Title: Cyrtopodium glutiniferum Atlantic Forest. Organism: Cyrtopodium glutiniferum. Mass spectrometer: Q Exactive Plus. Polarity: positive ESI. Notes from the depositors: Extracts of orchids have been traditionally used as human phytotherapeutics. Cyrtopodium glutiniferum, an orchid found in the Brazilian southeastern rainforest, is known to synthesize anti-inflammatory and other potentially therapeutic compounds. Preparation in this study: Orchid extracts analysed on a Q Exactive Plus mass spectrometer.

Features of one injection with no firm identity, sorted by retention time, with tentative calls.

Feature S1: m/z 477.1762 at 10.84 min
281.1028|100 [C14H17O6+]; 151.0395|45 [C8H7O3+]; 221.0814|39 [C12H13O4+]; 253.1077|31 [C13H17O5+]; 107.0498|29 [C7H7O+]; 193.0867|21 [C11H13O3+]; 249.0762|18 [C13H13O5+]; 282.1061|16; 163.0759|12 [C10H11O2+]; 108.0530|12; 203.0707|11 [C12H11O3+]; 263.0919|11 [C14H15O5+]; 70.0661|10; 175.0760|10 [C11H11O2+]; 81.0343|9 [C5H5O+]; 153.0551|9 [C8H9O3+]; 477.1760|9 [C24H29O10+ (precursor)]; 69.0344|8 [C4H5O+]; 178.0632|8; 123.0448|8 [C7H7O2+]; 223.0970|8 [C12H15O4+]; 191.0711|7 [C11H11O3+]; 235.0974|7 [C13H15O4+]; 161.0598|6 [C10H9O2+]; 219.0656|6 [C12H11O4+]; 177.0554|6 [C10H9O3+]; 147.0807|6 [C10H11O+]; 222.0853|6; 167.0706|5 [C9H11O3+]; 97.0290|5 [C5H5O2+]; 195.0656|5 [C10H11O4+]; 254.1106|5; 137.0598|5 [C8H9O2+]; 149.0599|4 [C9H9O2+]; 145.0644|4; 129.0552|4 [C6H9O3+]
Result: Tentative composition C24H29O10+. (p = 0.79)

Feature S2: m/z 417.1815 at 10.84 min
107.0498|100 [C7H7O+]; 130.0657|93 [C9H8N+]; 311.1398|83 [C18H19N2O3+]; 294.1134|47 [C18H16NO3+]; 188.0712|46 [C11H10NO2+]; 234.0923|22 [C16H12NO+]; 312.1436|19; 205.0979|14 [C11H13N2O2+]; 295.1167|10; 146.0605|10 [C9H8NO+]; 108.0531|9; 211.1689|8; 131.0696|8; 248.1078|7 [C17H14NO+]; 181.0499|7 [C9H9O4+]; 167.0706|7 [C9H11O3+]; 106.0502|6 [C3H8NO3+]; 235.0962|6; 236.1075|5 [C16H14NO+]; 206.0982|5 [C15H12N+]; 189.0740|5; 200.0715|5 [C12H10NO2+]; 144.0809|5 [C10H10N+]; 399.2552|4; 135.1178|3; 133.1014|2; 400.1544|2
Result: C25H25N2O4+; most likely C25H24N2O4 as [M+H]+. No structure assigned. A better scan would help confirm this. (p = 0.88)

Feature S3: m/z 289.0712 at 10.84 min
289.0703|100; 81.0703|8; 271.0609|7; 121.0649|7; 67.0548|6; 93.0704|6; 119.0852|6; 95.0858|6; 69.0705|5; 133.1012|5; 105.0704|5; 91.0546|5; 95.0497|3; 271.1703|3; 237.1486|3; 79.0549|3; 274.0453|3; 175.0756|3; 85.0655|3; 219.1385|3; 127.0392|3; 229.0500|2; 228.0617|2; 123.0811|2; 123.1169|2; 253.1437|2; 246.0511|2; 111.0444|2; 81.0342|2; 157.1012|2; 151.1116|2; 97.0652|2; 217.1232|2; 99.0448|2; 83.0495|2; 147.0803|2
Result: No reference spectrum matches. No formula scored well. Losses from the precursor: H2O to 271.0609, C2H4O2 to 229.0500. By mass alone: 127.0392 C6H7O3+, 111.0444 C6H7O2+, 105.0704 C8H9+, 99.0448 C5H7O2+, 95.0497 C6H7O+, 93.0704 C7H9+, 91.0546 C7H7+, 85.0655 C5H9O+, 83.0495 C5H7O+, 81.0703 C6H9+, 81.0342 C5H5O+, 79.0549 C6H7+, 69.0705 C5H9+, 67.0548 C5H7+. Often a marker: 91.0546 (benzyl or tropylium); isomers are possible.

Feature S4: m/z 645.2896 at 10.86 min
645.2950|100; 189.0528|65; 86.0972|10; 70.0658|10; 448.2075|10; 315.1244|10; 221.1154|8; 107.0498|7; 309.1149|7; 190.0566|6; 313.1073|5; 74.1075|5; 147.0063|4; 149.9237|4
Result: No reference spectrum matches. No formula scored well. By mass alone: 107.0498 C7H7O+, 86.0972 C5H12N+, 70.0658 C4H8N+.

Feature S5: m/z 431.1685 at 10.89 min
431.1687|100 [C21H28NaO8+ (precursor)]; 234.0869|45 [C11H15NaO4+•]; 107.0498|28 [C7H7O+]; 219.0636|7 [C10H12NaO4+]; 235.0904|6; 70.0659|3; 189.0532|3 [C9H10NaO3+]; 108.0532|3; 97.0291|2 [C5H5O2+]; 106.0508|2; 115.0393|1; 415.2537|1; 81.0706|1; 89.0604|1; 191.0554|1; 86.0969|1
Result: [M+Na]+ of C21H28O8; a weak lead is COc1cc(C(O)C(CO)Oc2c(OC)cc(CCCO)cc2OC)ccc1O or something close to it. (p = 0.52).
Chance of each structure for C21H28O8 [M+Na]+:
COc1cc(C(O)C(CO)Oc2c(OC)cc(CCCO)cc2OC)ccc1O (0.40)
none of these (0.60)

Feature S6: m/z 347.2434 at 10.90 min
293.2113|100; 81.0707|64 [C6H9+]; 74.0610|62; 275.2010|60; 69.0707|60 [C5H9+]; 93.0706|59 [C7H9+]; 121.1018|57 [C9H13+]; 67.0552|49 [C5H7+]; 311.2216|47; 83.0862|44 [C6H11+]; 129.0914|41 [C7H13O2+]; 107.0498|40 [C7H7O+]; 107.0861|37 [C8H11+]; 111.0812|34 [C7H11O+]; 106.0505|33; 95.0864|33 [C7H11+]; 105.0704|31 [C8H9+]; 79.0549|29 [C6H7+]; 312.2221|29; 91.0549|25 [C7H7+]; 151.0394|24 [C8H7O3+]; 85.0654|24 [C5H9O+]; 133.1014|24 [C10H13+]; 119.0859|22 [C9H11+]; 55.0551|22 [C4H7+]; 163.1123|22 [C11H15O+]; 99.0809|22 [C6H11O+]; 294.2149|22; 135.1171|21 [C10H15+]; 125.0964|21 [C8H13O+]; 109.1016|21 [C8H13+]; 149.0968|20 [C10H13O+]; 147.1176|20 [C11H15+]; 131.0859|20 [C10H11+]; 123.0446|17 [C7H7O2+]; 137.0599|17 [C8H9O2+]
Result: C18H35O6+; most likely C18H34O6 as [M+H]+. No structure assigned. (p = 0.99)

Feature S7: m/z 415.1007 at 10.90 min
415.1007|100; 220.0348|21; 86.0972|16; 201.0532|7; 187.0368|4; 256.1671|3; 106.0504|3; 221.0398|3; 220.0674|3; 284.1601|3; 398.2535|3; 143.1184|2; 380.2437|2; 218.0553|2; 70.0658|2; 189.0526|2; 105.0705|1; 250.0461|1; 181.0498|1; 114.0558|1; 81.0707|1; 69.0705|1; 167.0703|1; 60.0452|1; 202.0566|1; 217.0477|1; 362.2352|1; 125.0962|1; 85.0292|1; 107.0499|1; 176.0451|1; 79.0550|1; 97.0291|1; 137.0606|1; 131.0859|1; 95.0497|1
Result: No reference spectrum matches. No formula scored well. By mass alone: 143.1184 C7H15N2O+, 106.0504 C3H8NO3+, 86.0972 C5H12N+, 70.0658 C4H8N+. Often a marker: 86.0972 (leucine or isoleucine immonium); isomers are possible.

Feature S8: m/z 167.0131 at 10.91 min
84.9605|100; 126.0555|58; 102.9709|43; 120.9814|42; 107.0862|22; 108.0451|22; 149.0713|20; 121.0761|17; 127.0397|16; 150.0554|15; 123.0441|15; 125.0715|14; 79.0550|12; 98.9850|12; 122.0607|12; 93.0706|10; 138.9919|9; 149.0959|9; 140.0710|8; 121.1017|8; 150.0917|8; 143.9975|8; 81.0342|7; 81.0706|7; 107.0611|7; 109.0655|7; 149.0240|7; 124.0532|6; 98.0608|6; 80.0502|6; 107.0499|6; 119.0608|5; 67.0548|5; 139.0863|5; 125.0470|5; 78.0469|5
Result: Likely calcium adduct ion: CaC5H7N2O2+. (p = 0.65)

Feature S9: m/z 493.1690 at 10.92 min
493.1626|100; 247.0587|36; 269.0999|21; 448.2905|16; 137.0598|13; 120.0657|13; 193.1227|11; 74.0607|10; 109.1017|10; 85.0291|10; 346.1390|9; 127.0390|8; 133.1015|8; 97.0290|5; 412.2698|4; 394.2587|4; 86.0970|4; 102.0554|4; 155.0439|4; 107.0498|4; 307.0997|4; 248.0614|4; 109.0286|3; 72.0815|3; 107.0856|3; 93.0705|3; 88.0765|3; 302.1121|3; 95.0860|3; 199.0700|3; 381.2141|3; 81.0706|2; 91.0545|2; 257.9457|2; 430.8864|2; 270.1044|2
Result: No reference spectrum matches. No formula scored well. By mass alone: 133.1015 C10H13+, 120.0657 C4H10NO3+, 109.1017 C8H13+, 109.0286 C6H5O2+, 107.0498 C7H7O+, 102.0554 C4H8NO2+, 97.0290 C5H5O2+, 95.0860 C7H11+, 93.0705 C7H9+, 91.0545 C7H7+, 88.0765 C4H10NO+, 86.0970 C5H12N+, 85.0291 C4H5O2+, 81.0706 C6H9+, 74.0607 C3H8NO+, 72.0815 C4H10N+.

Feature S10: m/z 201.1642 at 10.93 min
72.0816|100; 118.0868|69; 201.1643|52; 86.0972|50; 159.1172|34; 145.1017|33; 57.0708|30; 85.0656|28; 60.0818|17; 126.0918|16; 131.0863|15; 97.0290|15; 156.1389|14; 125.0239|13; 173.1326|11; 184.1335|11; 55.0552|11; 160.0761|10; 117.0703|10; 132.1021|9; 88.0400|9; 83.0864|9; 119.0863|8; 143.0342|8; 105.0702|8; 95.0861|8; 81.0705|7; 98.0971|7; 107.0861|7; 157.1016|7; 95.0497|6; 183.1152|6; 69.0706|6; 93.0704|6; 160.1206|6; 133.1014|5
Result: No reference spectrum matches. No formula scored well. Losses from the precursor: C2H4 to 173.1326, C3H6 to 159.1172, C4H8 to 145.1017. By mass alone: 159.1172 C12H15+, 157.1016 C12H13+, 145.1017 C11H13+, 131.0863 C10H11+, 119.0863 C9H11+, 117.0703 C9H9+, 107.0861 C8H11+, 105.0702 C8H9+, 95.0861 C7H11+, 93.0704 C7H9+, 83.0864 C6H11+, 81.0705 C6H9+, 69.0706 C5H9+.

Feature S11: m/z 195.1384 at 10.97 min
178.0327|100; 135.1173|63 [C10H15+]; 93.0706|50 [C7H9+]; 81.0706|21 [C6H9+]; 177.1278|21 [C12H17O+]; 124.0763|20; 95.0863|18 [C7H11+]; 79.0550|18 [C6H7+]; 98.9849|17; 107.0861|17 [C8H11+]; 195.1374|16 [C12H19O2+ (precursor)]; 121.0653|12 [C8H9O+]; 136.1206|10; 135.0810|10 [C9H11O+]; 149.1329|10 [C11H17+]; 91.0549|9 [C7H7+]; 133.1016|8 [C10H13+]; 89.0605|8; 159.1173|7 [C12H15+]; 67.0550|7 [C5H7+]; 150.0919|7; 178.0860|7; 121.1018|7 [C9H13+]; 127.0163|6; 134.0606|6; 177.0544|5; 69.0707|4 [C5H9+]; 168.1024|4; 107.0497|4 [C7H7O+]; 136.0757|4; 119.0862|4; 105.0701|4; 94.0739|4; 153.0917|4; 111.0451|4; 131.0858|3
Result: The ion is C12H19O2+. (p = 1.00)

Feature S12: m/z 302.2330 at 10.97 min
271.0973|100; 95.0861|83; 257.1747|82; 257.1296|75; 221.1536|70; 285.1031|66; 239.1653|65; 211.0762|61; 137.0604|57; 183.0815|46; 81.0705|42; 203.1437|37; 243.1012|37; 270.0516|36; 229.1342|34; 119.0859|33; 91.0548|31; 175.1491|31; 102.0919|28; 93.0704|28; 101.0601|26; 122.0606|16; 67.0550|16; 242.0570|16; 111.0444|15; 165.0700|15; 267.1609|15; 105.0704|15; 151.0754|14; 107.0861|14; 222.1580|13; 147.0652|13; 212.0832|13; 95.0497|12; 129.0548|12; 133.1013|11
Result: Tentative composition C16H32NO4+.

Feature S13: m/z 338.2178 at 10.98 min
137.0602|100 [C8H9O2+]; 177.0550|89 [C10H9O3+]; 311.1281|34; 145.0289|31 [C9H5O2+]; 189.0542|27; 151.0393|26 [C8H7O3+]; 215.0704|25; 321.1688|24; 141.1278|21 [C9H17O+]; 307.0966|20; 131.0494|17 [C9H7O+]; 251.1068|16; 161.0604|16 [C10H9O2+]; 164.0709|8 [C9H10NO2+]; 81.0708|8 [C6H9+]; 133.0647|7 [C9H9O+]; 103.0547|7 [C8H7+]; 95.0863|7 [C7H11+]; 81.0340|6 [C5H5O+]; 93.0705|6 [C7H9+]; 105.0705|6 [C8H9+]; 163.0752|6; 275.0709|6; 122.0366|6; 278.0948|5; 264.0794|5; 85.0295|5 [C4H5O2+]; 263.0697|5; 79.0548|5 [C6H7+]; 123.0806|5 [C8H11O+]; 292.0721|5; 306.0885|5; 107.0497|5 [C7H7O+]; 207.0666|5; 195.0656|5; 95.0493|4 [C6H7O+]
Result: Tentative composition C15H32NO7+. A better scan would help confirm this. (p = 0.72)

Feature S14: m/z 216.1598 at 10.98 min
155.1070|100 [C9H15O2+]; 199.0750|91; 95.0863|55 [C7H11+]; 155.0708|50; 173.0817|38; 62.0609|29 [C2H8NO+]; 119.0861|24 [C9H11+]; 111.0447|23 [C6H7O2+]; 83.0500|21 [C5H7O+]; 109.1017|20 [C8H13+]; 129.0554|19 [C6H9O3+]; 137.0966|19 [C9H13O+]; 81.0342|18 [C5H5O+]; 198.1486|17; 105.0704|17 [C8H9+]; 101.0606|16 [C5H9O2+]; 67.0551|15 [C5H7+]; 100.0765|15 [C5H10NO+]; 93.0707|15 [C7H9+]; 175.0880|15; 157.1014|14; 81.0704|12 [C6H9+]; 129.0702|12; 85.0289|12 [C4H5O2+]; 91.0549|12 [C7H7+]; 55.0550|11 [C4H7+]; 107.0495|11 [C7H7O+]; 95.0499|11 [C6H7O+]; 156.1101|11; 199.1488|10; 71.0497|10 [C4H7O+]; 216.1602|10 [C11H22NO3+ (precursor)]; 131.0858|10 [C10H11+]; 71.0863|10 [C5H11+]; 133.1014|10 [C10H13+]; 188.1078|10
Result: C11H22NO3+; most likely C11H21NO3 as [M+H]+. No structure assigned. (p = 0.77)

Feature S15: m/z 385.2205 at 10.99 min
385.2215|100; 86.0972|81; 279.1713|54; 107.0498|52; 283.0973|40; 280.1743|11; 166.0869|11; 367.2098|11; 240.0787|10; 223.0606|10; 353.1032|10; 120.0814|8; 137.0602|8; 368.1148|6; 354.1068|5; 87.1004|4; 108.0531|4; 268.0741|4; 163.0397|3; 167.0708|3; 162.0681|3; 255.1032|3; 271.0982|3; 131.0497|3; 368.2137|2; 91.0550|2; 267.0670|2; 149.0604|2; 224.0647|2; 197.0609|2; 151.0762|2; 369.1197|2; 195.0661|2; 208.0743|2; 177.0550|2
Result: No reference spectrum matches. No formula scored well. By mass alone: 120.0814 C8H10N+, 107.0498 C7H7O+, 86.0972 C5H12N+. Often a marker: 86.0972 (leucine or isoleucine immonium); isomers are possible.

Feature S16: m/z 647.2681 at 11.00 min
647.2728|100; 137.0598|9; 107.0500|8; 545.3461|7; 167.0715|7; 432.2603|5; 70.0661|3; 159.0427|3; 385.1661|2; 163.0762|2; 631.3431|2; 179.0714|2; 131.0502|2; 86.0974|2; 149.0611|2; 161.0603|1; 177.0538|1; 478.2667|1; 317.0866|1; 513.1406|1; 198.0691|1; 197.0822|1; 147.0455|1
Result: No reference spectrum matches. No formula scored well. By mass alone: 167.0715 C9H11O3+, 107.0500 C7H7O+, 86.0974 C5H12N+. Often a marker: 86.0974 (leucine or isoleucine immonium); isomers are possible.
